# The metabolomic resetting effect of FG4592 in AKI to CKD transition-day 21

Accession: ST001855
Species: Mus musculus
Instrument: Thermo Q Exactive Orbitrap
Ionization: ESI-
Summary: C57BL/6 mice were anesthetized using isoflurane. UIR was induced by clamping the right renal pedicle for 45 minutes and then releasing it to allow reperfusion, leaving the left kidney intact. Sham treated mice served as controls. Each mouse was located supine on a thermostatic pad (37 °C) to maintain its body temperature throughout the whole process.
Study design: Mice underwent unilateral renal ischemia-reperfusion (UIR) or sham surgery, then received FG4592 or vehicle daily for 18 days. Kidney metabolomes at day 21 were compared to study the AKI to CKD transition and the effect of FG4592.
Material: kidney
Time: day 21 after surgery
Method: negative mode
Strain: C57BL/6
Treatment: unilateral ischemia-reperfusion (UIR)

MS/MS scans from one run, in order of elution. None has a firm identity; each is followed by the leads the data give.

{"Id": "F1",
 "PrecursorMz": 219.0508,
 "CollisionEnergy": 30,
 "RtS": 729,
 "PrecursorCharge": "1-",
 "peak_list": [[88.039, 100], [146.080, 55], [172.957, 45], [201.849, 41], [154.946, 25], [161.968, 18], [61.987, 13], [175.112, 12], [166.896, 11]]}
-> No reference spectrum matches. No formula scored well. Fragments with one fitting formula: 88.039 C3H6NO2-.

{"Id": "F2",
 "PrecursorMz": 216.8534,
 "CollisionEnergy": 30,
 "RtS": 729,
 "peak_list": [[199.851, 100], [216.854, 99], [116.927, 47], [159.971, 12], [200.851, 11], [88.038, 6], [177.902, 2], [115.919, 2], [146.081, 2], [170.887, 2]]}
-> Likely inorganic or metal-containing ion.

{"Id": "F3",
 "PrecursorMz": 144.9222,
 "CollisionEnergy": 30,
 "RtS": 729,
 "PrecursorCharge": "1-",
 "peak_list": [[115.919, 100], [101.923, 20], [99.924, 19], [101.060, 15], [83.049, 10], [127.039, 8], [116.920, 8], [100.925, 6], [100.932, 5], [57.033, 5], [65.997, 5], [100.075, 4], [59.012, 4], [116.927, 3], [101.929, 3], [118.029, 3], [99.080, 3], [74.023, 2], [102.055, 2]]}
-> Likely iron adduct ion: FeC2HO4-. A better scan would help confirm this.

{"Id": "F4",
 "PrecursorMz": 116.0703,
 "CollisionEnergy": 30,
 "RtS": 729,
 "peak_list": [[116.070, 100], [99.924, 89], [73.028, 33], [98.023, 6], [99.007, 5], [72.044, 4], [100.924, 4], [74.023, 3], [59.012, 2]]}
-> Ion C5H10NO2-, likely [M-H]- of C5H11NO2; structure open. The spectrum may be mixed.

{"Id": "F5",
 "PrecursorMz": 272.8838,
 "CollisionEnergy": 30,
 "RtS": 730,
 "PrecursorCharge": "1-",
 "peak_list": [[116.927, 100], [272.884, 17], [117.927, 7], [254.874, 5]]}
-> Likely inorganic or metal-containing ion.

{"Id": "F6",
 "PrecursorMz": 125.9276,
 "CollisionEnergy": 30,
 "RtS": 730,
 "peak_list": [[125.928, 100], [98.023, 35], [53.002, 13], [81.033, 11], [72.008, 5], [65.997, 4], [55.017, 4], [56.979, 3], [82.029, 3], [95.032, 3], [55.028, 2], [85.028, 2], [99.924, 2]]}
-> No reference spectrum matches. No formula scored well. The spectrum may be mixed.

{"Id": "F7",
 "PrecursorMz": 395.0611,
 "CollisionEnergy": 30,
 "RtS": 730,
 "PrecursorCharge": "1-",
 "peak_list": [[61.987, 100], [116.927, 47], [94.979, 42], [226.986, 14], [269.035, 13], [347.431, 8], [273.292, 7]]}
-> Likely inorganic or metal-containing ion.

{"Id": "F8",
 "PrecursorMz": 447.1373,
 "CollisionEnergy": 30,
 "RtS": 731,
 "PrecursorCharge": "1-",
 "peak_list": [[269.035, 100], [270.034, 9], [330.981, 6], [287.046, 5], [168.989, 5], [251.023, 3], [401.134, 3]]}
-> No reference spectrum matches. Ranked ion formulas (unconfirmed): C14H28N2O12P- (score 0.12, explains 90%).
